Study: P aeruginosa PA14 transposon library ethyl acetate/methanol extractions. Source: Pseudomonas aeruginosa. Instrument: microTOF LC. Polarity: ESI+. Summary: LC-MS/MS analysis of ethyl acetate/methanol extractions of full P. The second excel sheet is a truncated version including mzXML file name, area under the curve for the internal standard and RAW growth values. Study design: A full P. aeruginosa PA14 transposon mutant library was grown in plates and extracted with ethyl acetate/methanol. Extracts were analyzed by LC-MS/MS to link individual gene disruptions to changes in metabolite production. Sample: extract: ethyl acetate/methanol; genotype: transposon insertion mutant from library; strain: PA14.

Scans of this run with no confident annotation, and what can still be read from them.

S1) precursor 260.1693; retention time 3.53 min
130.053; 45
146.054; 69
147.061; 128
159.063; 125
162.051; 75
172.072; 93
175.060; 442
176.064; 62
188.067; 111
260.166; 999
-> Reads as calcium adduct ion (CaC15H26N+). This scan alone may not settle the call.

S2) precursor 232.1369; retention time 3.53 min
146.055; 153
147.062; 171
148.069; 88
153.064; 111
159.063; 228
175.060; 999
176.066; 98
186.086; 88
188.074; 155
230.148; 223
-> Reads as calcium adduct ion (CaC13H22N+). This scan alone may not settle the call.

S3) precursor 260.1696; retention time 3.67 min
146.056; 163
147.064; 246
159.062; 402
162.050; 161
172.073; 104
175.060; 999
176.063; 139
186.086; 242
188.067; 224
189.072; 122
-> Reads as calcium adduct ion (CaC15H26N+). This scan alone may not settle the call.

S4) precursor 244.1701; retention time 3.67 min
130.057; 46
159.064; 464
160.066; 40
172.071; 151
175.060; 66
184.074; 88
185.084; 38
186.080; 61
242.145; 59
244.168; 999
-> Ion formula C16H22NO+; adduct and structure open.

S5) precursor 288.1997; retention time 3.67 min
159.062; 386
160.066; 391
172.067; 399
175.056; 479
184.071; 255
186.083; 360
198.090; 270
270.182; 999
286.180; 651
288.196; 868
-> Tentative composition C18H26NO2+. This scan alone may not settle the call. Much of the strong signal is not assigned to this ion.

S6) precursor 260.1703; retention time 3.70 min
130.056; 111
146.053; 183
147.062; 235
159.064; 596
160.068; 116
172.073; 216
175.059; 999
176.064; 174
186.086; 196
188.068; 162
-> Reads as calcium adduct ion (CaC15H26N+). This scan alone may not settle the call.

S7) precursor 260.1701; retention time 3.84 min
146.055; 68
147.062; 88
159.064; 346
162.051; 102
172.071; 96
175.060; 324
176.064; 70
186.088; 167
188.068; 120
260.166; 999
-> Reads as calcium adduct ion (CaC15H26N+).

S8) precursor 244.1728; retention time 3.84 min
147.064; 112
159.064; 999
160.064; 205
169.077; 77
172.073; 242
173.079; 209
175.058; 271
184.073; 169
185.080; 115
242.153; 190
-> Tentative composition C16H22NO+. This scan alone may not settle the call.

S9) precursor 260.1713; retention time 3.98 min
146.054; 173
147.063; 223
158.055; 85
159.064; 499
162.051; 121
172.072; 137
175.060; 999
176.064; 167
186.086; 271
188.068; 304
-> Reads as calcium adduct ion (CaC15H26N+).

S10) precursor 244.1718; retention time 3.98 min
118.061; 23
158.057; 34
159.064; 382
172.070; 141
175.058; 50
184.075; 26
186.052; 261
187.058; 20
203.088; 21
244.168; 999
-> Tentative composition C16H22NO+. This scan alone may not settle the call.

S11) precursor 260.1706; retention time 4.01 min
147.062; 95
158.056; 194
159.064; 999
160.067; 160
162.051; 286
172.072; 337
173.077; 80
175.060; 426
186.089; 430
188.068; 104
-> Reads as calcium adduct ion (CaC15H26N+).

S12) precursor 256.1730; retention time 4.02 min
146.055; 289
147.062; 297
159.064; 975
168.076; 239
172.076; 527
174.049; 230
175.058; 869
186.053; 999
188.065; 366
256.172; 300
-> Tentative composition C17H22NO+. This scan alone may not settle the call. Much of the strong signal is not assigned to this ion.

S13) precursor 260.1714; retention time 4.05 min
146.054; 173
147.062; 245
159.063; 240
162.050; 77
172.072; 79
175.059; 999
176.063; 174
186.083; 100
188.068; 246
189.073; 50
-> Reads as calcium adduct ion (CaC15H26N+). This scan alone may not settle the call.

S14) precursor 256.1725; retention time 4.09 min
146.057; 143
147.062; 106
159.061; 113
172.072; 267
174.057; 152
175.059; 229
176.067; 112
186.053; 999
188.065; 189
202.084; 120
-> Tentative composition C17H22NO+. This scan alone may not settle the call. Much of the strong signal is not assigned to this ion.

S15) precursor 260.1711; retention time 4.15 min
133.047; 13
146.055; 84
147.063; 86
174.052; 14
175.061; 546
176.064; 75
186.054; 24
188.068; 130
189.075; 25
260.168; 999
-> Reads as calcium adduct ion (CaC15H26N+). This scan alone may not settle the call.

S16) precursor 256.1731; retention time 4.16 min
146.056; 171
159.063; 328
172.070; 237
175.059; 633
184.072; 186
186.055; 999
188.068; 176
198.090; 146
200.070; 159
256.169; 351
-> Tentative composition C17H22NO+. This scan alone may not settle the call. Much of the strong signal is not assigned to this ion.

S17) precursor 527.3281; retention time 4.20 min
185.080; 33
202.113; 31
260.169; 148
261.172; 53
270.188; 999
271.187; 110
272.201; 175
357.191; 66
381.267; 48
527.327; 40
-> Tentative composition C26H48NaO9+. Much of the strong signal is not assigned to this ion.

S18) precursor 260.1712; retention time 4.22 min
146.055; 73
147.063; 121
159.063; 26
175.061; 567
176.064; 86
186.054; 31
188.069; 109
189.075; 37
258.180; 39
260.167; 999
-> Reads as calcium adduct ion (CaC15H26N+). This scan alone may not settle the call.

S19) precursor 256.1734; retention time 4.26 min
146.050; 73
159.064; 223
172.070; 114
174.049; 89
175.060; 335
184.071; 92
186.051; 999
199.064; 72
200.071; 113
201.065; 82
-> Reads as calcium adduct ion (CaC13H28O2+). This scan alone may not settle the call.

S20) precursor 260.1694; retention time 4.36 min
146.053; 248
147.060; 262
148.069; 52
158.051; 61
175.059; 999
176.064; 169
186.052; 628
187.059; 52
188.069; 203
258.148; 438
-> Reads as calcium adduct ion (CaC15H26N+).

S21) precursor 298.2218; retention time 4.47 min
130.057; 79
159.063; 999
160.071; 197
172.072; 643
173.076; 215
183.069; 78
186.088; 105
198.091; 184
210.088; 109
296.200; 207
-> Likely formula C20H27NO ([M+H]+, ion C20H28NO+).

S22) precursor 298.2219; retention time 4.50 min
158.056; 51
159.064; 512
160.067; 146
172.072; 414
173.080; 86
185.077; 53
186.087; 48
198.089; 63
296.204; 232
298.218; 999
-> Tentative composition C20H28NO+.

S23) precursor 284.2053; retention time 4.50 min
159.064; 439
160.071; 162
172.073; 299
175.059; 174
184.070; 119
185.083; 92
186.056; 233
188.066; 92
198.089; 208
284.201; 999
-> Reads as calcium adduct ion (CaC15H32O2+). This scan alone may not settle the call.

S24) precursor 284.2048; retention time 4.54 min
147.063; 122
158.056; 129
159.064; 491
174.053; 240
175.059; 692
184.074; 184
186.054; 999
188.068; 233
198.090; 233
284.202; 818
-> Tentative composition C19H26NO+. This scan alone may not settle the call. Much of the strong signal is not assigned to this ion.

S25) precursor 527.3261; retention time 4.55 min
211.129; 405 C10H20NaO3+
255.210; 89
270.188; 357
272.200; 999
273.201; 280
288.202; 73
357.194; 110 C18H29O7+
358.187; 133
381.257; 118 C20H38NaO5+
527.328; 295
-> Tentatively Rha-C10-C10, CCCCCCCC(CC(=O)O)OC(=O)CC(CCCCCCC)OC1OC(C)C(O)C(O)C1O or a related isomer (C26H48O9, [M+Na]+). This scan alone may not settle the call.
Structure candidates for C26H48O9 [M+Na]+, most likely first: Rha-C10-C10, CCCCCCCC(CC(=O)O)OC(=O)CC(CCCCCCC)OC1OC(C)C(O)C(O)C1O 0.70; something else 0.30

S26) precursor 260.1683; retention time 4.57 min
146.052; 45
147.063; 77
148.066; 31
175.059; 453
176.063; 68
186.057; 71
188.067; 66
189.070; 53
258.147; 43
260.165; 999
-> Reads as calcium adduct ion (CaC15H26N+). This scan alone may not settle the call.

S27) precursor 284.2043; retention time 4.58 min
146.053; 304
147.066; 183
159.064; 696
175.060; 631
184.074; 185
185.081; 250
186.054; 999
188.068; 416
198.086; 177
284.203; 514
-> Reads as calcium adduct ion (CaC13H30N3O+).

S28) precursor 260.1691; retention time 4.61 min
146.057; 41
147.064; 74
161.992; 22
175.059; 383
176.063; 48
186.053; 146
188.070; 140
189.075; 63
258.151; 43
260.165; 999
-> Reads as calcium adduct ion (CaC15H26N+). This scan alone may not settle the call.

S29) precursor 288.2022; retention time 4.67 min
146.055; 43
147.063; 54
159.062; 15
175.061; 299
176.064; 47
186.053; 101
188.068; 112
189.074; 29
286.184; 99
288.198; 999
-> Reads as calcium adduct ion (CaC17H30N+).

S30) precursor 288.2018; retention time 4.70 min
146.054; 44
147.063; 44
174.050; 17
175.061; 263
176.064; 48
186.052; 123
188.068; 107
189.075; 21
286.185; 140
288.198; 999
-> Reads as calcium adduct ion (CaC17H30N+).
